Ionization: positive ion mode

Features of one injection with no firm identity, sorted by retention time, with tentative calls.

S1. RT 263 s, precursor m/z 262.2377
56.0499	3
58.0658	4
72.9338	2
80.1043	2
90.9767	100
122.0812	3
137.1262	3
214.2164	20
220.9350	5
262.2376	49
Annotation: Best ion formula, uncertain: C14H32NO3+. A better scan would help confirm this. Some main peaks are unassigned, so the spectrum may be mixed.

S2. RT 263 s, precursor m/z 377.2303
59.9121	1
100.9064	1
101.0129	1
192.0201	1
226.0129	1
334.2208	1
341.2092	1
359.2194	16	C20H32NaO4+ loss of H2O
360.2235	2
377.2303	100	precursor
Annotation: Ion formula C20H34NaO5+; adduct and structure open. A better scan would help confirm this.
Chance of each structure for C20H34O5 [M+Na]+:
dinoprost, CCCCCC(O)C=CC1C(O)CC(O)C1CC=CCCCC(=O)O: 0.42
alprostadil, CCCCCC(O)C=CC1C(O)CC(=O)C1CCCCCCC(=O)O: 0.09
CCCCCC(C)(O)C=CC1CCC(=O)C1CCCCOCC(=O)O: 0.03
not listed: 0.46

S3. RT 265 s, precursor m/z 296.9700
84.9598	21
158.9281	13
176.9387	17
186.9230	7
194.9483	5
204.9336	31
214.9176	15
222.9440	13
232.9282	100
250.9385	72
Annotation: Likely inorganic or metal-containing ion.
